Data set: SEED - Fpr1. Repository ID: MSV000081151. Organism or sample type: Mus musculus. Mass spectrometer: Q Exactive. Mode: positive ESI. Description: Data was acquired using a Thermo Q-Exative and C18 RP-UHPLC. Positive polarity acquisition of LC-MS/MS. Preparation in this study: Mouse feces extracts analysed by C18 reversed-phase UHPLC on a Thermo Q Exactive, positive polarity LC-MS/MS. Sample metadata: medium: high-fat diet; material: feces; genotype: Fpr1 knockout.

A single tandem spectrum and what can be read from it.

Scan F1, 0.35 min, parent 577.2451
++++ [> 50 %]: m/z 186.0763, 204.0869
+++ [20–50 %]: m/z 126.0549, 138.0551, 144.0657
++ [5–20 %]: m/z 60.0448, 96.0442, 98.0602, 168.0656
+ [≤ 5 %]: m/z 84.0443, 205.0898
Best ion formula, uncertain: C21H41N2O16+. Estimated probability 0.51.
Peak formulas, by exact mass: 60.0448 C2H6NO+; 96.0442 C5H6NO+; 98.0602 C5H8NO+; 126.0549 C6H8NO2+; 138.0551 C7H8NO2+; 144.0657 C6H10NO3+; 168.0656 C8H10NO3+; 186.0763 C8H12NO4+; 204.0869 C8H14NO5+
Chance of each structure for C21H37NO16 [M+NH4]+: 0.08 COC1C(O)C(CO)OC(OCC2OC(O)C(O)C(O)C2O)C1OC1OC(CO)C(O)C(O)C1NC(C)=O; 0.06 COC1C(O)C(OC2C(CO)OC(O)C(O)C2O)OC(CO)C1OC1OC(CO)C(O)C(O)C1NC(C)=O; 0.05 COC1C(CO)OC(OCC2OC(O)C(O)C(O)C2O)C(OC2OC(CO)C(O)C(O)C2NC(C)=O)C1O; 0.04 COC1C(COC2OC(CO)C(O)C(O)C2OC2OC(CO)C(O)C(O)C2NC(C)=O)OC(O)C(O)C1O; 0.04 COCC1OC(OCC2OC(O)C(O)C(O)C2O)C(OC2OC(CO)C(O)C(O)C2NC(C)=O)C(O)C1O; 0.73 something else
